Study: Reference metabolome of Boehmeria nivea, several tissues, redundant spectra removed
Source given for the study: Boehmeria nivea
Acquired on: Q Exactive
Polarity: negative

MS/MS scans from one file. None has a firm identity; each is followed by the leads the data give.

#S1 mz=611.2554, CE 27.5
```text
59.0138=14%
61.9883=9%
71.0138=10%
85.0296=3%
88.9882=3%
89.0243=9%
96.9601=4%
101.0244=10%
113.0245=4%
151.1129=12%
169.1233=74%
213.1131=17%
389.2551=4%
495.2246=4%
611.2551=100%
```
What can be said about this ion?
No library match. No confident formula. By mass alone: 151.1129 C10H15O-, 71.0138 C3H3O2-, 59.0138 C2H3O2-.

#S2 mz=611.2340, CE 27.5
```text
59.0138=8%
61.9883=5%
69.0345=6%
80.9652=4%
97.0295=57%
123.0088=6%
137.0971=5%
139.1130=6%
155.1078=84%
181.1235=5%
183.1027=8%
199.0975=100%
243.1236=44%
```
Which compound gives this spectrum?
Best ion formula, uncertain: C29H39O14-. Confidence 0.81.

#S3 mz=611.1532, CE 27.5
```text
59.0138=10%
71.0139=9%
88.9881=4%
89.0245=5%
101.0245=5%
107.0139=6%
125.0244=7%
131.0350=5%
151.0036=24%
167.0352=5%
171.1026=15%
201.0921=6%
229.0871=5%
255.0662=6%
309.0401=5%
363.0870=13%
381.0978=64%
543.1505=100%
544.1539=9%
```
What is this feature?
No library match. No confident formula. By mass alone: 125.0244 C6H5O3-, 71.0139 C3H3O2-, 59.0138 C2H3O2-.

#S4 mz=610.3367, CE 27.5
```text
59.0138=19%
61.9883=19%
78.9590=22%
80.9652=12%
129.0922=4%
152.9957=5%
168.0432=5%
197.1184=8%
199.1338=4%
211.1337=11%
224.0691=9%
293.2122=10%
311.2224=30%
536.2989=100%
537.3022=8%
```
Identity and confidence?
Best ion formula, uncertain: C28H53NO11P-.

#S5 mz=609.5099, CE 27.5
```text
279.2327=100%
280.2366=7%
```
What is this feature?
Ion formula C37H69O6-; adduct and structure open.

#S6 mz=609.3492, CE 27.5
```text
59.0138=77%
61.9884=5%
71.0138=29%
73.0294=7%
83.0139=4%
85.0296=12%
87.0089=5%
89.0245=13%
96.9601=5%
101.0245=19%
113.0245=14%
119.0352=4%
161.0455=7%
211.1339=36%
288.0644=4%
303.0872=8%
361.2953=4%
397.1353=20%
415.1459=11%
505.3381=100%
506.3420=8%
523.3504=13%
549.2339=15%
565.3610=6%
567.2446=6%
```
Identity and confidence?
Likely formula C29H54O13 ([M-H]-, ion C29H53O13-). Confidence 0.83.

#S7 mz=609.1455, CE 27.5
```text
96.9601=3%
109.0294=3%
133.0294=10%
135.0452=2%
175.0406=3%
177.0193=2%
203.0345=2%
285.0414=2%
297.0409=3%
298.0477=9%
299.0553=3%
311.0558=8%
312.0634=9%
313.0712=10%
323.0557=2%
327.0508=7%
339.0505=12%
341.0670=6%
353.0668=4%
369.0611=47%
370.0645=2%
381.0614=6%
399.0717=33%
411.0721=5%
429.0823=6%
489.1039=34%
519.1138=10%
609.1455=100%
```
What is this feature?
Ion formula C27H29O16-; adduct and structure open.

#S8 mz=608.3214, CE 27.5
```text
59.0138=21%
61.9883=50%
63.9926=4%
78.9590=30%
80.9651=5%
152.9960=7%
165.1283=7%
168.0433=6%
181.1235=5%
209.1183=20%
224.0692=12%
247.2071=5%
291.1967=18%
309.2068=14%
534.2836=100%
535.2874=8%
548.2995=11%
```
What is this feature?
Best ion formula, uncertain: C28H51NO11P-. Confidence 0.57.

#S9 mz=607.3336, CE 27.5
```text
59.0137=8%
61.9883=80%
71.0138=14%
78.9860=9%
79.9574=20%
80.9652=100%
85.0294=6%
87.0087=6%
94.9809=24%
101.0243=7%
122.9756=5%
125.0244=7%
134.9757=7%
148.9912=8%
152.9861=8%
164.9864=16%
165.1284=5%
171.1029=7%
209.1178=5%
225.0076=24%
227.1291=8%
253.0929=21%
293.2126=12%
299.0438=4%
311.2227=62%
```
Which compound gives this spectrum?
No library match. No confident formula. By mass alone: 171.1029 C9H15O3-, 71.0138 C3H3O2-, 59.0137 C2H3O2-.

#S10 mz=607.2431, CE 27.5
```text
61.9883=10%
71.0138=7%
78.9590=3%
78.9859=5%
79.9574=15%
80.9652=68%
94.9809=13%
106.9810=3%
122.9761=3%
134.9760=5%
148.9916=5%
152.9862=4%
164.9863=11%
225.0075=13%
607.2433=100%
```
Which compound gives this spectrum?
Best ion formula, uncertain: C27H43O13S-. Confidence 0.63.

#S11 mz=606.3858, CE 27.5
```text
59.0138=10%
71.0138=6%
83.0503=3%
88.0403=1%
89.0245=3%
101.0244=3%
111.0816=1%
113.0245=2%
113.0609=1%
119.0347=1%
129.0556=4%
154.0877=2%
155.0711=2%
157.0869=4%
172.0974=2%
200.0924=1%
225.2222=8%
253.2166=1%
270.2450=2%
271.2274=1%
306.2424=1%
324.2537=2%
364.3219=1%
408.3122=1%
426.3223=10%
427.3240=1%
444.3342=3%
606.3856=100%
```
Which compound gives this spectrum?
Best ion formula, uncertain: C30H56NO11-. Confidence 0.81.

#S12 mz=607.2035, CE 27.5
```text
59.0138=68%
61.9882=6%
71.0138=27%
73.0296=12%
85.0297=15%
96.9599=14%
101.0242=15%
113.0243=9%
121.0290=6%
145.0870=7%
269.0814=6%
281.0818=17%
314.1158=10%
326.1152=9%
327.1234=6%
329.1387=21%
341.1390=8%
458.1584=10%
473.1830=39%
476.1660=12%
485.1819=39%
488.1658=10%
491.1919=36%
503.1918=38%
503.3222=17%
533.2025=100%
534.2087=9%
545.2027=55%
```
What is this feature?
Likely formula C29H36O14 ([M-H]-, ion C29H35O14-). Confidence 0.77.

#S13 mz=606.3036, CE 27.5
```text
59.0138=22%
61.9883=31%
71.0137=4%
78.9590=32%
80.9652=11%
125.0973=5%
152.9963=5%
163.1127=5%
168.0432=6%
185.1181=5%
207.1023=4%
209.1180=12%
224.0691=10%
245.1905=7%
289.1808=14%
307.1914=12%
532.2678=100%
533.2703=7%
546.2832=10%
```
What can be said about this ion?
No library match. No confident formula. By mass alone: 125.0973 C8H13O-, 59.0138 C2H3O2-.

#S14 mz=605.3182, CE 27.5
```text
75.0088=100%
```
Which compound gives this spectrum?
Best ion formula, uncertain: C29H49O13-. Confidence 0.58.

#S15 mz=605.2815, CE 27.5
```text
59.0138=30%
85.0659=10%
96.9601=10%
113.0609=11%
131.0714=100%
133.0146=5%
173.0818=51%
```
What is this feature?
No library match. No confident formula. By mass alone: 131.0714 C6H11O3-, 113.0609 C6H9O2-, 59.0138 C2H3O2-.

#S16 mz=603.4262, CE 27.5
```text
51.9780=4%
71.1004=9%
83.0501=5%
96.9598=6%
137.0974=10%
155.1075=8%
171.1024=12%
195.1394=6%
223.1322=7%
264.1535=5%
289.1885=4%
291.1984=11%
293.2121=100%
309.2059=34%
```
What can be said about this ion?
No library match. No confident formula. By mass alone: 137.0974 C9H13O-, 83.0501 C5H7O-.

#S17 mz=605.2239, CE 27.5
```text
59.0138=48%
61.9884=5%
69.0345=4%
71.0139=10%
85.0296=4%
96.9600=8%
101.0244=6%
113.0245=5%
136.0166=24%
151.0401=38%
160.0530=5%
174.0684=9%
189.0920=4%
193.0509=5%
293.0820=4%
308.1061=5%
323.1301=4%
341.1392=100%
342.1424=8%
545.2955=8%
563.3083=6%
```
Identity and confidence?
Best ion formula, uncertain: C30H37O13-. Confidence 0.87.

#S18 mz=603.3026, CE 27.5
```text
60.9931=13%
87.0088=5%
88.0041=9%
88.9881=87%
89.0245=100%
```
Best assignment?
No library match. Candidate ion formulas, none certain: C30H43N4O9- (score 0.09, explains 93%). By mass alone: 89.0245 C3H5O3-, 87.0088 C3H3O3-. Possible markers: 89.0245 (lactate).

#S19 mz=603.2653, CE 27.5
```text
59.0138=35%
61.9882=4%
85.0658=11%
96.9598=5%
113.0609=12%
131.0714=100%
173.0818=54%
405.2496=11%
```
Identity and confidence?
Best ion formula, uncertain: C28H43O14-. Confidence 0.78.
